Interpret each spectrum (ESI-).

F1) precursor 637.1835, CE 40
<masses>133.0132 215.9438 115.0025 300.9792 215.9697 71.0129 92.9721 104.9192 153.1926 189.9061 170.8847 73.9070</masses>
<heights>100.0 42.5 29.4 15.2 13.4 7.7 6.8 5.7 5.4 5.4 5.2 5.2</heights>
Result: Ion formula probably C22H37O21-. Another ion of the same compound would help confirm this. Confidence 0.52. RT = 103 s.
Assigned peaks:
71.0129 C3H3O2-
115.0025 C4H3O4-
133.0132 C4H5O5-

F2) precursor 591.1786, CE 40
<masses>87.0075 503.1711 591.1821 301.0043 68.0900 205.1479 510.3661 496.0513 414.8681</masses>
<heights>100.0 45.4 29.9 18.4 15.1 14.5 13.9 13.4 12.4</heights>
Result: Ion formula probably C21H35O19-. A better scan would help confirm this. RT = 103 s

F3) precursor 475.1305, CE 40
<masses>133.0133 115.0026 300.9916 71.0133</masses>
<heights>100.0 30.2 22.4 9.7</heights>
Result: Ion formula probably C16H27O16-. Confidence 0.51. RT = 104 s.
Assigned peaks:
71.0133 C3H3O2-
115.0026 C4H3O4-
133.0133 C4H5O5-

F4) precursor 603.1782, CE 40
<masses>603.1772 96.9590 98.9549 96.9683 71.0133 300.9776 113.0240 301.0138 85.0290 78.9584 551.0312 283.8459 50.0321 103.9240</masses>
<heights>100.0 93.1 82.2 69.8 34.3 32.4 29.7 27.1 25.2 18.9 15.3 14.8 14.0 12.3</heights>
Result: Ion formula probably C22H35O19-. A better scan would help confirm this. Much of the strong signal is not assigned to this ion. The spectrum may be mixed. RT = 105 s

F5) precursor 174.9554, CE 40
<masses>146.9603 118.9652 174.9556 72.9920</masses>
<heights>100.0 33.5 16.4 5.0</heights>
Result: Reads as inorganic or metal-containing ion. Confidence 0.80. RT = 107 s

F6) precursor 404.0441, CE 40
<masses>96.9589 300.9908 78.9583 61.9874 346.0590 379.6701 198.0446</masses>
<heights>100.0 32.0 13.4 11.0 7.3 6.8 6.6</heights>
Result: Reads as inorganic or metal-containing ion. Confidence 0.80. RT = 107 s

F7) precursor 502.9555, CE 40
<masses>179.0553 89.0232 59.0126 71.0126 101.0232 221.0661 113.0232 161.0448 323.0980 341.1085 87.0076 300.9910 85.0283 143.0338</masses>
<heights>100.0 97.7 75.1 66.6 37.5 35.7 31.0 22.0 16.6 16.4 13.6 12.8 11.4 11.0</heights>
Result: Unknown. The spectrum may be mixed. RT = 108 s

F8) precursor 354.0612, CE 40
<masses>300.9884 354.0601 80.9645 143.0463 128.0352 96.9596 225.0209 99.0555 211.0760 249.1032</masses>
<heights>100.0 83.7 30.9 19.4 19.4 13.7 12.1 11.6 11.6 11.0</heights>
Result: Ion formula probably C10H16N3O9S-. A better scan would help confirm this. RT = 108 s

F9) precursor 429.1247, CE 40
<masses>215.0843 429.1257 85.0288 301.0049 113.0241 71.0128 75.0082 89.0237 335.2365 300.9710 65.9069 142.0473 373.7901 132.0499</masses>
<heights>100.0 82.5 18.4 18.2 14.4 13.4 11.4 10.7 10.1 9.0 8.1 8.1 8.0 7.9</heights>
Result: No confident match or formula. RT = 109 s

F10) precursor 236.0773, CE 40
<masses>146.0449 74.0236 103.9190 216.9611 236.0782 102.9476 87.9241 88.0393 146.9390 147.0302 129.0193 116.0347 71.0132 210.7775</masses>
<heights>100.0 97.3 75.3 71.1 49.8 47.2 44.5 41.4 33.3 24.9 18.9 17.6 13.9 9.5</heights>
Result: Ion formula C8H14NO7-; adduct and structure open. A better scan would help confirm this. The spectrum may be mixed. RT = 109 s

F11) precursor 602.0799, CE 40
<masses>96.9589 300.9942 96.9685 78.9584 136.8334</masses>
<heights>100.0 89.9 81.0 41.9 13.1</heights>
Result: Reads as inorganic or metal-containing ion. Confidence 0.65. The spectrum may be mixed. RT = 109 s

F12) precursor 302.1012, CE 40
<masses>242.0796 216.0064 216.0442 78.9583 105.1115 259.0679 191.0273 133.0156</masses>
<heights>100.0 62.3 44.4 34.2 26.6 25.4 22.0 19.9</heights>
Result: Ion formula probably C9H21NO8P-. RT = 110 s

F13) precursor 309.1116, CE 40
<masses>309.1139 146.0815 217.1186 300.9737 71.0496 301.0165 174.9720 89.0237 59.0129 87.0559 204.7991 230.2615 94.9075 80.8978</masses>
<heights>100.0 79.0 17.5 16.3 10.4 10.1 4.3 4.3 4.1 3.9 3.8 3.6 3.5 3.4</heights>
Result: Ranked ion formulas (unconfirmed): C11H21N2O6S-, score 0.10. RT = 110 s

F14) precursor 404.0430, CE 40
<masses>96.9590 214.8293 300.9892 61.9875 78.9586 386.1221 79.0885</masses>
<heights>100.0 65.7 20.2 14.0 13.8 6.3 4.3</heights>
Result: Reads as inorganic or metal-containing ion. A better scan would help confirm this. Confidence 0.78. RT = 110 s

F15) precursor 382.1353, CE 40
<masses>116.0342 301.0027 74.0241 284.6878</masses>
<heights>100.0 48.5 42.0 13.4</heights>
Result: Likely formula C14H25NO11 ([M-H]-, ion C14H24NO11-). Confidence 0.72. RT = 110 s.
Assigned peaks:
74.0241 C2H4NO2-
116.0342 C4H6NO3-

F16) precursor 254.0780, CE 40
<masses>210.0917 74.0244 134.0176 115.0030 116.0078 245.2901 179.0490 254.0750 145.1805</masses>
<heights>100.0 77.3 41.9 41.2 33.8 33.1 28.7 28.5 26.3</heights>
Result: Ion formula C10H12N3O5-; adduct and structure open. A better scan would help confirm this. RT = 111 s

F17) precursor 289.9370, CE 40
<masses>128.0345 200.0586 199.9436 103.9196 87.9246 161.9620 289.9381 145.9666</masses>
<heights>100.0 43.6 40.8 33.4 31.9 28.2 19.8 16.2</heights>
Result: Reads as inorganic or metal-containing ion. Confidence 0.80. RT = 111 s

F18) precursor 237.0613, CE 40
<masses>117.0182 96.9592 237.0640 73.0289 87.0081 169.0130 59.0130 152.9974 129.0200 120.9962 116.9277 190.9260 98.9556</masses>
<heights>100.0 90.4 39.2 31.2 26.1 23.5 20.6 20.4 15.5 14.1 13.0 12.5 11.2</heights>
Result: Ion formula probably C8H13O8-. Another ion of the same compound would help confirm this. Confidence 0.89. The spectrum may be mixed. RT = 111 s.
Assigned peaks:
59.0130 C2H3O2-
73.0289 C3H5O2-
87.0081 C3H3O3-
117.0182 C4H5O4-
169.0130 C7H5O5- (loss of CH8O3)

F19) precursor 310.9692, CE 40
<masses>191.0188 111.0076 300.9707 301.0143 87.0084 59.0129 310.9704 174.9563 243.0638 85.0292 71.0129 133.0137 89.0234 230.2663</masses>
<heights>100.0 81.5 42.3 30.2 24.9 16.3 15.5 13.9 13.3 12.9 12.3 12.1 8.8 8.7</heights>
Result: Not annotated. The spectrum may be mixed. RT = 112 s

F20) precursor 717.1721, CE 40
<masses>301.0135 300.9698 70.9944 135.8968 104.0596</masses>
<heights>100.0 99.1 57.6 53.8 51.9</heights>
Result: Ion formula probably C24H36F3O21-. Another ion of the same compound would help confirm this. RT = 112 s

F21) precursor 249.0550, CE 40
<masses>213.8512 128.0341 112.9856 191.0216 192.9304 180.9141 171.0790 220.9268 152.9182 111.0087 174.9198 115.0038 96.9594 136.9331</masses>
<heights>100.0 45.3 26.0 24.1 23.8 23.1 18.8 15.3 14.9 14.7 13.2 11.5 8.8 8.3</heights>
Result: Not annotated. The spectrum may be mixed. RT = 112 s

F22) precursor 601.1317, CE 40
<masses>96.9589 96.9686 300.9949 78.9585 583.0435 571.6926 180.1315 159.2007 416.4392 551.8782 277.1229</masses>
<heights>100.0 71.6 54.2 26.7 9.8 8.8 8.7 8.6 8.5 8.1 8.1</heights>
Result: Reads as inorganic or metal-containing ion. A better scan would help confirm this. Confidence 0.78. RT = 113 s

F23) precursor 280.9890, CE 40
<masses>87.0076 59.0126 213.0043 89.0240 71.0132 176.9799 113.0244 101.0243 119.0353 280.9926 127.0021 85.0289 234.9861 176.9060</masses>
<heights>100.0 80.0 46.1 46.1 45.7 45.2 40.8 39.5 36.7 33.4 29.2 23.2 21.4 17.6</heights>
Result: No annotation. The spectrum may be mixed. RT = 114 s

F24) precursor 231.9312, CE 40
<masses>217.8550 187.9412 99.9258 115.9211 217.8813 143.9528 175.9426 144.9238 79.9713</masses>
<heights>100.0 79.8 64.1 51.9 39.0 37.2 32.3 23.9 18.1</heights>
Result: Reads as inorganic or metal-containing ion. Confidence 0.65. RT = 114 s

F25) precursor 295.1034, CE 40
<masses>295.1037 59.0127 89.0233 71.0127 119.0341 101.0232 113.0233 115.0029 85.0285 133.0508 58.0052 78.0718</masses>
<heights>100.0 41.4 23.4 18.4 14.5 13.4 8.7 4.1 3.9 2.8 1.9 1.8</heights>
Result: No annotation. RT = 115 s

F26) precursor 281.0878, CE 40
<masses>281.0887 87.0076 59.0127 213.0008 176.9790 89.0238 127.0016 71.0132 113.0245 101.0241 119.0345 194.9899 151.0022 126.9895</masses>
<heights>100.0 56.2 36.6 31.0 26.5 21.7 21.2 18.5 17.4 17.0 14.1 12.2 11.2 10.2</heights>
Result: Losses from the precursor: C6H10O5 to 119.0345, C6H12O6 to 101.0241. RT = 115 s

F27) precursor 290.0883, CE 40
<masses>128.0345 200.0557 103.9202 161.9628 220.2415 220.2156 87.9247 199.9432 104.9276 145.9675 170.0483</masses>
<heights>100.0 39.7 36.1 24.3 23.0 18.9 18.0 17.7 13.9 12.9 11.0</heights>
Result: Likely formula C11H17NO8 ([M-H]-, ion C11H16NO8-). Much of the strong signal is not assigned to this ion. The spectrum may be mixed. RT = 115 s

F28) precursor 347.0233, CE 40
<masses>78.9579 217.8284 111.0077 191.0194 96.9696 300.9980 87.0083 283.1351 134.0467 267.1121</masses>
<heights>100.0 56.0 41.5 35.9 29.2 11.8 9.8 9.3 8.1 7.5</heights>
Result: Probably not a sample metabolite as such: magnesium adduct ion, MgC8H16O11Cl-. Confidence 0.50. The spectrum may be mixed. RT = 116 s

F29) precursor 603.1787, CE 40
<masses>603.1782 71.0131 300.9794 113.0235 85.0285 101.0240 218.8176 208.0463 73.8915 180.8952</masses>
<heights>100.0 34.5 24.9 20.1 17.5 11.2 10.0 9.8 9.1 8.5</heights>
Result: Unknown. RT = 116 s

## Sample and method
Source: Triticum aestivum
Acquired on: Thermo Q Exactive HF-X Orbitrap
Method: negative polarity, C18
Material: grain
Strain: Zhoumai 22
Extract: 80% methanol
Sample: chromatography: Reversed phase; Thermo Hypersil GOLD C18 (100 x 2.1mm, 1.9um); sample source: wheat grains
Data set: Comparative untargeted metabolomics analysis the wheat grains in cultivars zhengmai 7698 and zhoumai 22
